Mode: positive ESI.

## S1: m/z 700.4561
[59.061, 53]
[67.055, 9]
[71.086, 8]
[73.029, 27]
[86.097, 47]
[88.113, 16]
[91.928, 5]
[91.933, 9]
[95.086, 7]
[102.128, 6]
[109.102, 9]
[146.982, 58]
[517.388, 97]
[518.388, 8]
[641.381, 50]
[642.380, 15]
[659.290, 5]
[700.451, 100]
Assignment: Likely formula C35H68NO9P ([M+Na]+, ion C35H68NNaO9P+). Likely class: Glycerophospholipids. This ion alone may not settle the call. RT = 335 s

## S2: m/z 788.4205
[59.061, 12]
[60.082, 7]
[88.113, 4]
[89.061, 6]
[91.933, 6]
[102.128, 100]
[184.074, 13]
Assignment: Low-mass fragments fit 102.128 C6H16N+, 89.061 C4H9O2+, 60.082 C3H10N+, 59.061 C2H7N2+. RT = 336 s

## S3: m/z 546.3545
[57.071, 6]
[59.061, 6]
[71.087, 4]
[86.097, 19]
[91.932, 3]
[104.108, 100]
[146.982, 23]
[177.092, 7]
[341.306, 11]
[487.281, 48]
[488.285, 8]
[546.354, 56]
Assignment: Neutral losses: C3H9N to 487.281. Likely formula C26H54NO7P ([M+Na]+, ion C26H54NNaO7P+). Likely class: Glycerophospholipids. RT = 334 s

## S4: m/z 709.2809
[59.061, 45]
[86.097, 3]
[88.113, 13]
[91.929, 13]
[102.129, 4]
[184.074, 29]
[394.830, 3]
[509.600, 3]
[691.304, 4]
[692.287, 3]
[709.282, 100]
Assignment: Low-mass fragments fit 102.129 C6H16N+, 88.113 C5H14N+, 86.097 C5H12N+, 59.061 C2H7N2+. RT = 334 s

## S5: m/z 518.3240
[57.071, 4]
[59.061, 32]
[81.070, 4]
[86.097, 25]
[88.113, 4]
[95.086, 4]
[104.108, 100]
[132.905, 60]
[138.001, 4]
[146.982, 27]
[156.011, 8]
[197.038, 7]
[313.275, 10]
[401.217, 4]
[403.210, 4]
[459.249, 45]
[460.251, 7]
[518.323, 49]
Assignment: Tentatively the lipid LPC 16:0 (C24H50NO7P, [M+Na]+). RT = 335 s

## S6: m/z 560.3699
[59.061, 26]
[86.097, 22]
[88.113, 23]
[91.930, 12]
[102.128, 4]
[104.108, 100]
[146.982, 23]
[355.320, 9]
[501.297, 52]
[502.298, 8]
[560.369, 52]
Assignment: Neutral losses: C3H9N to 501.297. Probably LPC 19:0, C27H56NO7P, as [M+Na]+. RT = 334 s

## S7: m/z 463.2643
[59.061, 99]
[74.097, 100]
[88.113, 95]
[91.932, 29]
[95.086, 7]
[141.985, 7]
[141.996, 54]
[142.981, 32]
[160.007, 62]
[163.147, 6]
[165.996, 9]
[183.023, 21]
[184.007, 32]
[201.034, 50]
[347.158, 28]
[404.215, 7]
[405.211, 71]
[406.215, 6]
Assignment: Low-mass fragments fit 95.086 C7H11+, 88.113 C5H14N+, 74.097 C4H12N+, 59.061 C2H7N2+. Formula candidates: C25H39N2O4S+ (score 0.08, explains 91%). RT = 333 s

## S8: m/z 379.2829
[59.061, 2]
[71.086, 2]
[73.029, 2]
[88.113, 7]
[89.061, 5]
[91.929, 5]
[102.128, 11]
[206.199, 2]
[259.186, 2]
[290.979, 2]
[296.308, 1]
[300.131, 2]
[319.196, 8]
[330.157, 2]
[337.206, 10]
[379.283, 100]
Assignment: Low-mass fragments fit 102.128 C6H16N+, 89.061 C4H9O2+, 88.113 C5H14N+, 73.029 C3H5O2+, 71.086 C5H11+. Commonly read as 89.061 (polyethylene glycol unit), though other structures fit. RT = 335 s

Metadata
Acquired on: Q-Exactive
Study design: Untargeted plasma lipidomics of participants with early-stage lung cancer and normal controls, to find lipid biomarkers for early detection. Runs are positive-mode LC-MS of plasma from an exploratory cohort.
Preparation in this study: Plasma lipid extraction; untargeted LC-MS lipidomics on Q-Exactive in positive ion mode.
Run type: pooled QC
Project: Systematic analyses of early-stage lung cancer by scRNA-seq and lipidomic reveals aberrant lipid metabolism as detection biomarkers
